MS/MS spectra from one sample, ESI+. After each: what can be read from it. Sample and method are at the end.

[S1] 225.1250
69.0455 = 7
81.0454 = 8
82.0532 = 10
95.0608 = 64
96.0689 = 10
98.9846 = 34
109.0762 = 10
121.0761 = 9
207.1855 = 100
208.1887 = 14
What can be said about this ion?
Ion C9H22O4P+, likely [M+H]+ of C9H21O4P; structure open. tR 582 s.

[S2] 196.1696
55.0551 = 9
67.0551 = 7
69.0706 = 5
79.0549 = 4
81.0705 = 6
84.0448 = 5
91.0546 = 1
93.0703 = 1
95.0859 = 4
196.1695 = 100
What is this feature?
Ion C12H22NO+, likely [M+H]+ of C12H21NO; structure open. Estimated probability 0.75. tR 580 s.
Candidates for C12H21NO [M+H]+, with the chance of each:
5-[(E)-oct-1-enyl]pyrrolidin-2-one, CCCCCCC=CC1CCC(=O)N1, p=0.17
none of these, p=0.83
Peaks:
196.1695 C12H22NO+ (precursor)
95.0859 C7H11+
93.0703 C7H9+
91.0546 C7H7+
84.0448 C4H6NO+
81.0705 C6H9+
79.0549 C6H7+
69.0706 C5H9+
67.0551 C5H7+
55.0551 C4H7+

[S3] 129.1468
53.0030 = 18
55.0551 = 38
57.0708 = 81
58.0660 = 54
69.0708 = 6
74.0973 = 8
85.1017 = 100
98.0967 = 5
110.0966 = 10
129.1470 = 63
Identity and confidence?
Best ion formula, uncertain: C8H18N+. What was isolated is the M+1 isotope of that ion. Estimated probability 0.72. tR 559 s.

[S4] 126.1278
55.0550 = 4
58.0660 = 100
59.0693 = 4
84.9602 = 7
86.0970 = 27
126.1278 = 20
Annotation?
Best ion formula, uncertain: C8H16N+. Estimated probability 0.68. tR 561 s.
Peaks:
126.1278 C8H16N+ (precursor)
86.0970 C5H12N+ loss of C3H4
58.0660 C3H8N+ loss of C5H8

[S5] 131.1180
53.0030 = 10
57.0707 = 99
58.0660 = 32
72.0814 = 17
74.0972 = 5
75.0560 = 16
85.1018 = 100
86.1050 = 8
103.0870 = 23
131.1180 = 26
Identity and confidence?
Ion C6H15N2O+, likely [M+H]+ of C6H14N2O; structure open. Estimated probability 0.93. tR 580 s.
Candidates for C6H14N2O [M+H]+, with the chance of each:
N-butyl-N-ethylnitrous amide, CCCCN(CC)N=O, p=0.31
none of these, p=0.69
Peaks:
131.1180 C6H15N2O+ (precursor)
103.0870 C4H11N2O+ loss of C2H4
75.0560 C2H7N2O+ loss of C4H8
74.0972 C4H12N+ loss of C2H3NO
72.0814 C4H10N+ loss of C2H5NO
58.0660 C3H8N+ loss of C3H7NO
57.0707 C4H9+ loss of C2H6N2O
53.0030 C3HO+ loss of C3H14N2

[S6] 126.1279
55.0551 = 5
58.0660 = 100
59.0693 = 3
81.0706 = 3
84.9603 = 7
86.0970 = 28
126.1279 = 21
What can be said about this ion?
Best ion formula, uncertain: C8H16N+. Estimated probability 0.68. tR 582 s.
Peaks:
126.1279 C8H16N+ (precursor)
86.0970 C5H12N+ loss of C3H4
58.0660 C3H8N+ loss of C5H8
55.0551 C4H7+ loss of C4H9N

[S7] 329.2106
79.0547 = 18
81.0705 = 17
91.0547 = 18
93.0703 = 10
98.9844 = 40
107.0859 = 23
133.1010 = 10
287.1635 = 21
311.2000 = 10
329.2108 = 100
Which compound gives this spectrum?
Ion C21H29O3+, likely [M+H]+ of C21H28O3; structure open. Estimated probability 0.74. tR 554 s.
Candidates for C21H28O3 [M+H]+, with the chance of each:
CCCCCc1cc(O)c2c(c1)OC(C)(C)C1=C2CC(C)CC1=O, p=0.11
CCCCCc1cc(O)c2c(c1)OC(C)(C)C1=C2C(=O)C(C)CC1, p=0.05
none of these, p=0.84
Peaks:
329.2108 C21H29O3+ (precursor)
133.1010 C10H13+
107.0859 C8H11+
93.0703 C7H9+
91.0547 C7H7+
81.0705 C6H9+
79.0547 C6H7+

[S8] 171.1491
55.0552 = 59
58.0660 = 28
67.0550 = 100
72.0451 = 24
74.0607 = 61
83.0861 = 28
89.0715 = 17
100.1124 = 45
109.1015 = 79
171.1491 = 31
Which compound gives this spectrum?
Ion C9H19N2O+, likely [M+H]+ of C9H18N2O; structure open. Estimated probability 0.83. tR 553 s.
Peaks:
171.1491 C9H19N2O+ (precursor)
109.1015 C8H13+ loss of CH6N2O
100.1124 C6H14N+ loss of C3H5NO
89.0715 C3H9N2O+ loss of C6H10
83.0861 C6H11+ loss of C3H8N2O
74.0607 C3H8NO+ loss of C6H11N
72.0451 C3H6NO+ loss of C6H13N
67.0550 C5H7+
58.0660 C3H8N+
55.0552 C4H7+

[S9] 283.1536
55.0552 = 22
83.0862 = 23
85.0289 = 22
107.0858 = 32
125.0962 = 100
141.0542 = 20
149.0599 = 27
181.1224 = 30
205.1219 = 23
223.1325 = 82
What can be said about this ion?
Ion C15H23O5+, likely [M+H]+ of C15H22O5; structure open. Estimated probability 0.87. tR 562 s.
Peaks:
223.1325 C13H19O3+ loss of C2H4O2
205.1219 C13H17O2+ loss of C2H6O3
181.1224 C11H17O2+
149.0599 C9H9O2+
141.0542 C7H9O3+
125.0962 C8H13O+
107.0858 C8H11+
85.0289 C4H5O2+
83.0862 C6H11+
55.0552 C4H7+

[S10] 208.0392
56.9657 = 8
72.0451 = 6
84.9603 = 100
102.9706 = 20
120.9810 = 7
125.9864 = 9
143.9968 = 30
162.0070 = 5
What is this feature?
Reads as inorganic or metal-containing ion. Estimated probability 0.80. tR 555 s.

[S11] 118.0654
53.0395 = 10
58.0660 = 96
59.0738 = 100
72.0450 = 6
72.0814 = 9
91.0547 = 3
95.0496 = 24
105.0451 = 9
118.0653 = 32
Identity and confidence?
Composition C8H8N+; not identified further. tR 569 s.

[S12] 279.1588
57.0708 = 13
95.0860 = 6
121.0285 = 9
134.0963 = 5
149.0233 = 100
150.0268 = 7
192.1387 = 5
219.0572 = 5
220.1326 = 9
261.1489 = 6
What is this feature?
Tentatively Dibutyl phthalate, CCCCOC(=O)c1ccccc1C(=O)OCCCC or a related isomer (C16H22O4, [M+H]+). Estimated probability 0.65. tR 562 s.
Candidates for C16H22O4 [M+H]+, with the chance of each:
Dibutyl phthalate, CCCCOC(=O)c1ccccc1C(=O)OCCCC, p=0.65
Diisobutyl phthalate, CC(C)COC(=O)c1ccccc1C(=O)OCC(C)C, p=0.08
none of these, p=0.27
Peaks:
261.1489 C16H21O3+ loss of H2O
149.0233 C8H5O3+
121.0285 C7H5O2+
95.0860 C7H11+
57.0708 C4H9+

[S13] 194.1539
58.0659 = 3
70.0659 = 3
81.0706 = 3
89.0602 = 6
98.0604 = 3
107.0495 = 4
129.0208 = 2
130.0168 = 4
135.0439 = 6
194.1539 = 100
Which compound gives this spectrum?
Best ion formula, uncertain: C12H20NO+. The call may need more than this one scan. Estimated probability 0.83. tR 574 s.
Candidates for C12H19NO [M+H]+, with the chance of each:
1-azatricyclo[7.3.1.05,13]tridecan-2-one, O=C1CCC2CCCC3CCCN1C32, p=0.12
none of these, p=0.88
Peaks:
194.1539 C12H20NO+ (precursor)
107.0495 C7H7O+ loss of C5H13N
98.0604 C5H8NO+ loss of C7H12
81.0706 C6H9+
70.0659 C4H8N+
58.0659 C3H8N+

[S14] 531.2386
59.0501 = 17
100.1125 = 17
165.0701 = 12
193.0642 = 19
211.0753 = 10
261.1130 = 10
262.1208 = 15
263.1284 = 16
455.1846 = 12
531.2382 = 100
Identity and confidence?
Ion C33H31N4O3+, likely [M+H]+ of C33H30N4O3; structure open. Likely class: Benzimidazoles. Estimated probability 0.77. tR 566 s.
Peaks:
531.2382 C33H31N4O3+ (precursor)
211.0753 C14H11O2+
193.0642 C12H7N3+•
165.0701 C13H9+
100.1125 C6H14N+
59.0501 C3H7O+

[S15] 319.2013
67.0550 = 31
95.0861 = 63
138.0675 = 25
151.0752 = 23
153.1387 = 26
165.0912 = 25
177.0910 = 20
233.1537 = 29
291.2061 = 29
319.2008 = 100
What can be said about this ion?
Tentatively COc1ccc(C(C#N)(CCCN(C)C=O)C(C)C)cc1OC or a related isomer (C18H26N2O3, [M+H]+). Estimated probability 0.50. tR 564 s.
Candidates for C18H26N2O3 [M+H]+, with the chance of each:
COc1ccc(C(C#N)(CCCN(C)C=O)C(C)C)cc1OC, p=0.41
none of these, p=0.59
Peaks:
319.2008 C18H27N2O3+ (precursor)
233.1537 C15H21O2+ loss of C3H6N2O
177.0910 C11H13O2+
165.0912 C10H13O2+
153.1387 C9H17N2+
151.0752 C9H11O2+
138.0675 C8H10O2+•
95.0861 C7H11+
67.0550 C5H7+

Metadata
Species named by the depositors: Water
Preparation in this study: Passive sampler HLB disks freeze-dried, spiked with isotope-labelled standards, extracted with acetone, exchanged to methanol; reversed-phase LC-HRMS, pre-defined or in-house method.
Material: river water passive sampler extract
Method: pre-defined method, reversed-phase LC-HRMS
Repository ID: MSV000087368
